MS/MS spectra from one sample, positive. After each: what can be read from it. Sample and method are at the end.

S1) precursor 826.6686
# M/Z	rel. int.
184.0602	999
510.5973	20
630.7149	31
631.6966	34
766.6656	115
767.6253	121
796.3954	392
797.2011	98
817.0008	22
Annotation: A weak lead: PC O-40:3, C48H92NO7P, [M+H]+. This scan alone may not settle the call. Retention time: 23.1 min.

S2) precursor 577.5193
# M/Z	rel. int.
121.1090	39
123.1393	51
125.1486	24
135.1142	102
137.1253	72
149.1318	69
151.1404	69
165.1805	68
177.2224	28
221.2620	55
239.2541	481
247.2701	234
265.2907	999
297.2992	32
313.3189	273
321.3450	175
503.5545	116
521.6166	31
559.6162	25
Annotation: Tentative composition C37H69O4+. Retention time: 23.3 min.

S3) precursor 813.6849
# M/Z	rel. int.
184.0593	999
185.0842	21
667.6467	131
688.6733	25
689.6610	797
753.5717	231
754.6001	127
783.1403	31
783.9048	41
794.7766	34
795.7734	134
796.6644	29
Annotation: Composition C47H94N2O6P+; not identified further. This scan alone may not settle the call. Retention time: 22.8 min.

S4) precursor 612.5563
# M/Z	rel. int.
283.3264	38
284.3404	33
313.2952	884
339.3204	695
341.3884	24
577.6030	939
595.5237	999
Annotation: Tentative composition C37H74NO5+. Retention time: 23.3 min.

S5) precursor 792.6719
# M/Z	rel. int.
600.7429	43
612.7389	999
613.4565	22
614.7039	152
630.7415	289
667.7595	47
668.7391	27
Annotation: Composition C48H90NO7+; not identified further. This scan alone may not settle the call. Much of the strong signal is not assigned to this ion. Retention time: 23.4 min.

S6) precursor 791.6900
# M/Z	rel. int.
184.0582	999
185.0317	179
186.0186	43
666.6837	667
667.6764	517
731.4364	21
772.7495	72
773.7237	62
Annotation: Tentative composition C45H94N2O6P+. What was isolated is the M+2 isotope of that ion. Retention time: 23.6 min.

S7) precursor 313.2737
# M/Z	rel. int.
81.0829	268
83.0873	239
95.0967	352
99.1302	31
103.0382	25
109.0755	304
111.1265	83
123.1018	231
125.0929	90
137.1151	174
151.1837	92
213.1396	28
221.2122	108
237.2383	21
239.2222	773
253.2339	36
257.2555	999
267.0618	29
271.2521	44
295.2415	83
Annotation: Composition C19H37O3+; not identified further. This scan alone may not settle the call. Much of the strong signal is not assigned to this ion. Retention time: 23.3 min.

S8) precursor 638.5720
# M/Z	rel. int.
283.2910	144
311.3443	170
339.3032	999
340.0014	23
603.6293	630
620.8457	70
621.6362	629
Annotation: Composition C39H76NO5+; not identified further. This scan alone may not settle the call. Much of the strong signal is not assigned to this ion. Retention time: 23.3 min.

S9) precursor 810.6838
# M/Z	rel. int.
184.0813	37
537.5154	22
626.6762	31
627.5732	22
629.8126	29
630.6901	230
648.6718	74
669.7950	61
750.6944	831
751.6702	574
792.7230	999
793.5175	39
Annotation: Composition C48H92NO8+; not identified further. This scan alone may not settle the call. Retention time: 23.5 min.

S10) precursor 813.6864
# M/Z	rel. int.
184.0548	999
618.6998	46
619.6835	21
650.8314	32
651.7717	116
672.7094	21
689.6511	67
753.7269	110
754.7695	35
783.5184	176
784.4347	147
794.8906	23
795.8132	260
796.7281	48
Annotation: Tentative composition C47H94N2O6P+. This scan alone may not settle the call. Much of the strong signal is not assigned to this ion. Retention time: 23.8 min.

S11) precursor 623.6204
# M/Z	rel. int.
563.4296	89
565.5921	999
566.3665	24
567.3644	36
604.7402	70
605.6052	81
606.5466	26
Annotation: Reads as inorganic or metal-containing ion. Retention time: 22.8 min.

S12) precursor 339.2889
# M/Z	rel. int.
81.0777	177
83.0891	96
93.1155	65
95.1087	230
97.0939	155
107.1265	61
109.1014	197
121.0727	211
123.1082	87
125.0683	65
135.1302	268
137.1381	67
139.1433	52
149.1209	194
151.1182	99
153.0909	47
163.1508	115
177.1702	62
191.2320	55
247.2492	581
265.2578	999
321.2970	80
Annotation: Tentative composition C21H39O3+. This scan alone may not settle the call. Much of the strong signal is not assigned to this ion. Retention time: 23.3 min.

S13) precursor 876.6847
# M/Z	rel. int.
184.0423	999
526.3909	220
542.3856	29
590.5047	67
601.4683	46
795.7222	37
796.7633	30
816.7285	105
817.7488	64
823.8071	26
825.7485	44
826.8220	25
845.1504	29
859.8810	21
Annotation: Tentative composition C52H95NO7P+. This scan alone may not settle the call. Retention time: 23.7 min.

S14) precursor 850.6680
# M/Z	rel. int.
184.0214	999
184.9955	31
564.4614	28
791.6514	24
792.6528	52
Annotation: Tentative composition C50H93NO7P+. This scan alone may not settle the call. Much of the strong signal is not assigned to this ion. Retention time: 22.8 min.

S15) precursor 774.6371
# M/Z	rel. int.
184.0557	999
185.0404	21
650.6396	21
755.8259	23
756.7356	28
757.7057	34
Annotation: Tentative composition C44H89NO7P+. This scan alone may not settle the call. Much of the strong signal is not assigned to this ion. Retention time: 22.9 min.

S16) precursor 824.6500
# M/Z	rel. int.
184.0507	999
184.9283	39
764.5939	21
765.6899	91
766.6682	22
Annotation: Tentative composition C48H91NO7P+. This scan alone may not settle the call. Retention time: 22.9 min.

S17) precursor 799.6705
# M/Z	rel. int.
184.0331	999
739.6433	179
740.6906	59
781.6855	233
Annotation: Tentative composition C46H92N2O6P+. This scan alone may not settle the call. Much of the strong signal is not assigned to this ion. Retention time: 23.0 min.

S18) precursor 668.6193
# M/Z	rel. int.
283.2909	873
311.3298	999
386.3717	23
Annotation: Tentative composition C41H82NO5+. This scan alone may not settle the call. Retention time: 23.4 min.

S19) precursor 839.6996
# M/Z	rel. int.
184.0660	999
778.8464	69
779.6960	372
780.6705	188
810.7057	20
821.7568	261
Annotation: Likely the lipid SM 44:3;O2 (C49H95N2O6P, [M+H]+). This scan alone may not settle the call. Retention time: 23.3 min.

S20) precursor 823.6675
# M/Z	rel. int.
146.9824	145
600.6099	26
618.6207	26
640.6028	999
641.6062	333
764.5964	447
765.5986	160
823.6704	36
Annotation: Mass differences fit C3H9N to 764.5964. Ion C46H93N2NaO6P+, likely [M+Na]+ of C46H93N2O6P; structure open. Retention time: 23.7 min.

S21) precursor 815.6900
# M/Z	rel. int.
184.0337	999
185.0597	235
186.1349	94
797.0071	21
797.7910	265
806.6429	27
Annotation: Tentative composition C47H94N2O6P+. What was isolated is the M+2 isotope of that ion. Retention time: 23.2 min.

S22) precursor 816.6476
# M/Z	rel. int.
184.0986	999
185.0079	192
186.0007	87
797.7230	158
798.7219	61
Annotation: Tentative composition C46H91NO8P+. Retention time: 23.1 min.

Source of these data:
Instrument: LTQ Velos ETD
Method: LC-MS/MS lipidomics positive mode
Run type: pooled QC
Dataset: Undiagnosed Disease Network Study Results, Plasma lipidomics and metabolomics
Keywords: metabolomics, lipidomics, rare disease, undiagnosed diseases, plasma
